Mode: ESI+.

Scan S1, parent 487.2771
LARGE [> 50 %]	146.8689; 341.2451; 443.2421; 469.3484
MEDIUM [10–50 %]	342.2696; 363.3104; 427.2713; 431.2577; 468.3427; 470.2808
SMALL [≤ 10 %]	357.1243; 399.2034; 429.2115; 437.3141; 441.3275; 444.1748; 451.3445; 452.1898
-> Tentative composition C23H45NaO7P+. This scan alone may not settle the call. It comes off at 9.1 min.

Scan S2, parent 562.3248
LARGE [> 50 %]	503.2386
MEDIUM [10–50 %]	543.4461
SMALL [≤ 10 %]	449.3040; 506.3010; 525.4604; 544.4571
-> Ion formula C26H54KNO7P+; adduct and structure open. This scan alone may not settle the call. It comes off at 9.0 min.

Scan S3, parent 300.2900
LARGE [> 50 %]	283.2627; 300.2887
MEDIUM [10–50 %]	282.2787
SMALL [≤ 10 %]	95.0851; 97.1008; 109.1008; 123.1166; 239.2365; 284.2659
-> C18H38NO2+; most likely C18H37NO2 as [M+H]+. No structure assigned. Estimated probability 0.74. It comes off at 8.7 min.
Possible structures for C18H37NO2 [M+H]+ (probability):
- Palmitoylethanolamide, CCCCCCCCCCCCCCCC(=O)NCCO 19%
- none of these 81%

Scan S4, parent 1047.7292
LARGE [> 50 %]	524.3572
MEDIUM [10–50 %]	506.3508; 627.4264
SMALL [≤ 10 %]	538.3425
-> Ion formula C52H109N2O14P2+; adduct and structure open. This scan alone may not settle the call. Some main peaks are unassigned, so the spectrum may be mixed. It comes off at 9.0 min.

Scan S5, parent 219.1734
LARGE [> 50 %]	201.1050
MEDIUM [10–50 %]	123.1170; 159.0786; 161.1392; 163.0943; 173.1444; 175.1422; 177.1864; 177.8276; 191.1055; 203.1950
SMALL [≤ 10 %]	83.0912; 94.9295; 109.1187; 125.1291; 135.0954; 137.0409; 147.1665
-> Tentative composition C15H23O+. This scan alone may not settle the call. Some main peaks are unassigned, so the spectrum may be mixed. It comes off at 9.1 min.

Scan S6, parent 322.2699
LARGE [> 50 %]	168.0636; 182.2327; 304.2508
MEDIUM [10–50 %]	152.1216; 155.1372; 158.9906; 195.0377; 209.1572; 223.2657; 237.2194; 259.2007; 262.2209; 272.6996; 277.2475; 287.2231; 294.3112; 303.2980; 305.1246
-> Ion formula C18H37NNaO2+; adduct and structure open. Another ion of the same compound would help confirm this. It comes off at 8.8 min.

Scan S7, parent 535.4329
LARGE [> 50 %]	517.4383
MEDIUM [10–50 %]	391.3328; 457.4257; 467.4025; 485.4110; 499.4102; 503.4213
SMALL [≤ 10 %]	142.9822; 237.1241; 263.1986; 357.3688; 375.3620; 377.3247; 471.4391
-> Tentative composition C33H59O5+. This scan alone may not settle the call. Some main peaks are unassigned, so the spectrum may be mixed. It comes off at 9.3 min.

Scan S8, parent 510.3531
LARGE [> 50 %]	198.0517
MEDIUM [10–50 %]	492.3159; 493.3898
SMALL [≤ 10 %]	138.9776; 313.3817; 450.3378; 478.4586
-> Tentative composition C25H53NO7P+. Estimated probability 0.72. It comes off at 8.7 min.

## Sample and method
Sample origin: Homo sapiens
Mass spectrometer: LTQ Velos ETD
This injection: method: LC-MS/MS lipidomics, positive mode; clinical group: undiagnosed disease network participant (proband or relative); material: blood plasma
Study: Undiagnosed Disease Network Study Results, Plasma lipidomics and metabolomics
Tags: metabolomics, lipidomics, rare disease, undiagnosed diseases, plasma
